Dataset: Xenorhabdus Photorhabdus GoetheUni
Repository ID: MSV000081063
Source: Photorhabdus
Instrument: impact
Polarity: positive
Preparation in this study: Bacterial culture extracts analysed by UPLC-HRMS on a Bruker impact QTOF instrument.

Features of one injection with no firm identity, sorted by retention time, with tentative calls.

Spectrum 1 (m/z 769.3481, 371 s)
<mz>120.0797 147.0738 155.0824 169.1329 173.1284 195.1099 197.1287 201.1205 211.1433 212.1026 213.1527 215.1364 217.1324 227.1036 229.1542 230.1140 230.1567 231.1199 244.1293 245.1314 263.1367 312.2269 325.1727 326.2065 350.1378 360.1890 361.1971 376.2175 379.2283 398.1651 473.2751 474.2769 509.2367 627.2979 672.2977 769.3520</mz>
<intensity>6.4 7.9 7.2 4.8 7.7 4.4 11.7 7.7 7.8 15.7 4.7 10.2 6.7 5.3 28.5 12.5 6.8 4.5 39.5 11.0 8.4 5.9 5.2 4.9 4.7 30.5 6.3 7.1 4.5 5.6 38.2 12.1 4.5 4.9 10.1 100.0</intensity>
Ion C39H50N6NaO9+, likely [M+Na]+ of C39H50N6O9; structure open. Likely class: Polypeptides. This ion alone may not settle the call. Estimated probability 0.90.
Peak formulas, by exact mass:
120.0797: C8H10N+
169.1329: C9H17N2O+
217.1324: C13H17N2O+
769.3520: C39H50N6NaO9+ (precursor)

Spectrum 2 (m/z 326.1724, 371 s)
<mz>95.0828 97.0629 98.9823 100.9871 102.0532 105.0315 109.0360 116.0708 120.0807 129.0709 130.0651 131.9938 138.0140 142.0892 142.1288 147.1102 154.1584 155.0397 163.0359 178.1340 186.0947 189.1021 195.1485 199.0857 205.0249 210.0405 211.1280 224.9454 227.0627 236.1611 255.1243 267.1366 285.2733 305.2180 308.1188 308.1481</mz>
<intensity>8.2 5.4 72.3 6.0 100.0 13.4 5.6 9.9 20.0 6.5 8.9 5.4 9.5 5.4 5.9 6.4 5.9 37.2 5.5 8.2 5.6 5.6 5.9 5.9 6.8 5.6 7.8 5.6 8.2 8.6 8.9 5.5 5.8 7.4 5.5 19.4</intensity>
Fragments with one fitting formula: 154.1584 C10H20N+, 147.1102 C6H15N2O2+, 116.0708 C5H10NO2+, 102.0532 C4H8NO2+. No formula scored well. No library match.

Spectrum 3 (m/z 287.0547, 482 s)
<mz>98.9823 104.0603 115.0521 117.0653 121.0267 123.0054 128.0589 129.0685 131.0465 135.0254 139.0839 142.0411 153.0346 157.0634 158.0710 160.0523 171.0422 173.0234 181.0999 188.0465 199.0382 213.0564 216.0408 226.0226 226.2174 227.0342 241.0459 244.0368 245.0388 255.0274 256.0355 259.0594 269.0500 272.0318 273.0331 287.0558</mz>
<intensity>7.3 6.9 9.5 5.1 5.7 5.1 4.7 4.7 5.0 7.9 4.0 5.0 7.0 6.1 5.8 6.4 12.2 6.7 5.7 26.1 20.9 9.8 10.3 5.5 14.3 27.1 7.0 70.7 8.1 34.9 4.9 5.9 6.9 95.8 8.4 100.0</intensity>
Mass differences fit CH4O to 255.0274, C2H4O2 to 227.0342. Tentative formulas, best first: C12H15O6S+ (score 0.08, explains 78%). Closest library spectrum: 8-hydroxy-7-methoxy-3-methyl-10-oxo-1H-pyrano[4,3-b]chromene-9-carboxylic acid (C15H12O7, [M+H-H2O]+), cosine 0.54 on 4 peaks; too weak to name it. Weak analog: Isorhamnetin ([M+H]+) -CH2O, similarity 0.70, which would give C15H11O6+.

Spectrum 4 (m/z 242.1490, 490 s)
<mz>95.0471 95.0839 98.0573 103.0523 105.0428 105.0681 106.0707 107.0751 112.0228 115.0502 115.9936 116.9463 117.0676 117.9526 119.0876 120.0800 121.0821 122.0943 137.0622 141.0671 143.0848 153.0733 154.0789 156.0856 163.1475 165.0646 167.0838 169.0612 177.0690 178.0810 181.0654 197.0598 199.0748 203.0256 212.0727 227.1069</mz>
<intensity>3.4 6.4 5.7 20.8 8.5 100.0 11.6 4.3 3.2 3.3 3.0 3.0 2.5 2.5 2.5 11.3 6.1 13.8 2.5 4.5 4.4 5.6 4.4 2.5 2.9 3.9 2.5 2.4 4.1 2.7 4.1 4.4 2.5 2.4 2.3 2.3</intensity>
Tentative formulas, best first: C11H20N3O3+ (score 0.38, explains 65%). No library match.

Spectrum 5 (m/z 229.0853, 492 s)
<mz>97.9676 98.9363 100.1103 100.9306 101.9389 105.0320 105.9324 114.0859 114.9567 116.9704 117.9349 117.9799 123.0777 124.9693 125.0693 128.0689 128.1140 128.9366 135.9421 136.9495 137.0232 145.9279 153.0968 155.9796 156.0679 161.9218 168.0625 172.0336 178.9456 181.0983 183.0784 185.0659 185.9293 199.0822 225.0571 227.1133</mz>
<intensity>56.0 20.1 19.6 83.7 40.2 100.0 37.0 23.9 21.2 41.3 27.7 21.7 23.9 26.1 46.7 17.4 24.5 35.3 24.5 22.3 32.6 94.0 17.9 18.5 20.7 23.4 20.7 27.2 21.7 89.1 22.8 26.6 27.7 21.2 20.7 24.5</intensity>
Ion formula probably C14H13O3+. Some main peaks are unassigned, so the spectrum may be mixed.

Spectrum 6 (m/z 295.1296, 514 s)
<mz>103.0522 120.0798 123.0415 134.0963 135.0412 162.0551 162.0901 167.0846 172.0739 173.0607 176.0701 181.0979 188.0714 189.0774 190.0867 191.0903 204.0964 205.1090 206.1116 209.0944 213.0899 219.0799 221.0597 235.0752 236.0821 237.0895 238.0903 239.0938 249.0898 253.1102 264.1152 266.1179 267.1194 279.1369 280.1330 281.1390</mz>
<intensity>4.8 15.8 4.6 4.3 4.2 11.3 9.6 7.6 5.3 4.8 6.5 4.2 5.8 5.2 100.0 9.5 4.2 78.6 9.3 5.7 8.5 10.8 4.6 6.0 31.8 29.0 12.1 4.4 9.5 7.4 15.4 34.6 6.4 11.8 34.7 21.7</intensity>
Ion C14H19N2O5+, likely [M+H]+ of C14H18N2O5; structure open.

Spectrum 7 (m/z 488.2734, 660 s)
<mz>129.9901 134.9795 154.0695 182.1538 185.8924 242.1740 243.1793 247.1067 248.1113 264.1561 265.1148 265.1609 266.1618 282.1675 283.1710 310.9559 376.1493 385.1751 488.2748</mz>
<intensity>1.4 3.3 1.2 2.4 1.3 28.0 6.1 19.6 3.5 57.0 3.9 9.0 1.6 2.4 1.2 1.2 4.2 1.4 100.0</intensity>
Tentative formulas, best first: C24H43NO7P+ (score 0.13, explains 92%); C22H44NNaO7P+ (score 0.10, explains 92%). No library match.

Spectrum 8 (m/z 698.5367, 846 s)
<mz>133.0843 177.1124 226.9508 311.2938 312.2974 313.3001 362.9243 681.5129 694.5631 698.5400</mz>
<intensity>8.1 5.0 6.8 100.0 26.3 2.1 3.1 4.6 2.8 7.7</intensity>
[M+NH4]+ of C36H72O11; a weak lead is CCCCCCCCCCCCCCCCCC(=O)OCCOCCOCCOCCOCCOCCOCCOCCOCCO or something close to it. Likely class: Fatty Acyls. Estimated probability 0.69.
Chance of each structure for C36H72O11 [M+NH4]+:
CCCCCCCCCCCCCCCCCC(=O)OCCOCCOCCOCCOCCOCCOCCOCCOCCO 0.69
something else 0.31
Peak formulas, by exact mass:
133.0843: C6H13O3+
311.2938: C20H39O2+
681.5129: C36H73O11+ loss of NH3
698.5400: C36H76NO11+ (precursor)
